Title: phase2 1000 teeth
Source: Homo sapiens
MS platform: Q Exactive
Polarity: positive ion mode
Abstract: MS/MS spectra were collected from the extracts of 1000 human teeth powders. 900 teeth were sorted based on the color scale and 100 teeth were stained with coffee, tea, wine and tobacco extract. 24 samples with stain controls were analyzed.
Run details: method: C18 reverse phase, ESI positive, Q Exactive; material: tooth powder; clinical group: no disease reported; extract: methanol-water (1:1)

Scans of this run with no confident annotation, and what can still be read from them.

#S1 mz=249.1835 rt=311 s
99.0434 [1]
133.0644 [64] [C9H9O+]
137.0596 [7] [C8H9O2+]
141.8992 [1]
193.1219 [59] [C12H17O2+]
216.2359 [1]
227.9922 [1]
249.1841 [100] [C16H25O2+ precursor]
Annotation: Tentatively 3',5'-Bis(tert-butyl)-4'-hydroxyacetophenone, CC(=O)c1cc(C(C)(C)C)c(O)c(C(C)(C)C)c1 (C16H24O2, [M+H]+). (p = 0.59).
Ranked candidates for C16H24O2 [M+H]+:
- 3',5'-Bis(tert-butyl)-4'-hydroxyacetophenone, CC(=O)c1cc(C(C)(C)C)c(O)c(C(C)(C)C)c1, p=59%
- 2,5-bis(3-methylbutyl)cyclohexa-2,5-diene-1,4-dione, CC(C)CCC1=CC(=O)C(CCC(C)C)=CC1=O, p=5%
- 1-(3,5-dibutyl-4-hydroxyphenyl)ethanone, CCCCc1cc(C(C)=O)cc(CCCC)c1O, p=3%
- none of these, p=33%

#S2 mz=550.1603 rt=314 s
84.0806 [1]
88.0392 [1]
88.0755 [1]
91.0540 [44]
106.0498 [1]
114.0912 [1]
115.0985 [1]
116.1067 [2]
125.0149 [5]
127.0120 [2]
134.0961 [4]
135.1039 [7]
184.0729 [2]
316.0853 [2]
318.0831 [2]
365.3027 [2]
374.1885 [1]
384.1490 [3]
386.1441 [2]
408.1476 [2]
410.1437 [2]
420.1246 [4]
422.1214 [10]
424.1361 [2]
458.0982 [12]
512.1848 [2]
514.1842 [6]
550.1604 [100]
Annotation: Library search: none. Formula: undetermined. Losses from the precursor: HCl to 514.1842. Low-mass fragments fit 134.0961 C9H12N+, 116.1067 C6H14NO+, 91.0540 C7H7+. Possible markers: 91.0540 (benzyl or tropylium).

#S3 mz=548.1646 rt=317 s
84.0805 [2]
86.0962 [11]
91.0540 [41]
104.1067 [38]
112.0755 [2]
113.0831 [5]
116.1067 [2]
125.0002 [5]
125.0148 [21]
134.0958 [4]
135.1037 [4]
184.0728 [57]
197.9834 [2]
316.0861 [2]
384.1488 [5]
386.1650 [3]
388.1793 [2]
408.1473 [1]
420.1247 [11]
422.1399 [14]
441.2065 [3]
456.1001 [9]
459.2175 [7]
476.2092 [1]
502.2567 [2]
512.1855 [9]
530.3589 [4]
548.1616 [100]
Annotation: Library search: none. Formula: undetermined. Low-mass fragments fit 134.0958 C9H12N+, 104.1067 C5H14NO+, 91.0540 C7H7+, 86.0962 C5H12N+. Possible markers: 104.1067 (choline), 91.0540 (benzyl or tropylium).

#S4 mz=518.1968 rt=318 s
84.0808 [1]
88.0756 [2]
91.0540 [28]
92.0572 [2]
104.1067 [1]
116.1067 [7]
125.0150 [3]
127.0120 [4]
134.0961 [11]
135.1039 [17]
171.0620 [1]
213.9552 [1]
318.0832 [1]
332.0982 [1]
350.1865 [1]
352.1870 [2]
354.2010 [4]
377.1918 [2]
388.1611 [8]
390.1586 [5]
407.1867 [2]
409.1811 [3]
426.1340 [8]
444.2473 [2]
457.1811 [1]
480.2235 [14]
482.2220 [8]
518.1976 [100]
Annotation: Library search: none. Formula: undetermined. Low-mass fragments fit 134.0961 C9H12N+, 116.1067 C6H14NO+, 91.0540 C7H7+, 88.0756 C4H10NO+. Possible markers: 91.0540 (benzyl or tropylium).

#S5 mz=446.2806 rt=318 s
91.0539 [31] [C7H7+]
116.1066 [1]
125.0148 [1]
169.0410 [1]
267.1498 [2] [C16H24ClO+]
320.2568 [1]
334.1551 [1]
354.2184 [36] [C20H33ClNO2+]
446.2805 [100] [C27H41ClNO2+ precursor]
Annotation: Tentatively Strepthonium A, CC(C)(C)CC(C)(C)c1ccc(OCCOCC[N+](C)(C)Cc2ccccc2)c(Cl)c1 (C27H41ClNO2, [M]+). (p = 0.65).
Ranked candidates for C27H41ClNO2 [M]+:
- Strepthonium A, CC(C)(C)CC(C)(C)c1ccc(OCCOCC[N+](C)(C)Cc2ccccc2)c(Cl)c1, p=65%
- none of these, p=35%

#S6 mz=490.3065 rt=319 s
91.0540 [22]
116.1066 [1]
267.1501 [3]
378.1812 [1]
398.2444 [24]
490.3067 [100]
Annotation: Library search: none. Candidate ion formulas, none certain: C28H45NO4P+ 0.38. Low-mass fragments fit 116.1066 C6H14NO+, 91.0540 C7H7+. Possible markers: 91.0540 (benzyl or tropylium).

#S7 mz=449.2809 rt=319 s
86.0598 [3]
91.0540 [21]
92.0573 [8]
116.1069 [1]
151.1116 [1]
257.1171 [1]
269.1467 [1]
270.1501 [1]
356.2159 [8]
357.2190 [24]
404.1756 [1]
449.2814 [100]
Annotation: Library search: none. Candidate ion formulas, none certain: C25H41N2O3S+ 0.11. Low-mass fragments fit 91.0540 C7H7+, 86.0598 C4H8NO+. Possible markers: 91.0540 (benzyl or tropylium).

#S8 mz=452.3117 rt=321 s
83.0855 [1]
84.0807 [5] [C5H10N+]
86.0599 [2]
91.0539 [1]
95.0853 [1]
97.1009 [1]
98.9838 [1]
107.0852 [3]
119.0852 [100] [C9H11+]
120.0884 [4]
121.0919 [1]
135.0800 [8] [C9H11O+]
142.0259 [1]
155.0098 [4] [C3H8O5P+]
280.2988 [66] [C19H38N+]
298.3091 [31] [C19H40NO+]
301.1007 [1]
378.2762 [4]
434.3018 [15] [C22H45NO5P+]
435.1740 [4]
452.3124 [19] [C22H47NO6P+ precursor]
Annotation: Tentatively the lipid LPE O-17:1 (C22H46NO6P, [M+H]+). (p = 0.61)
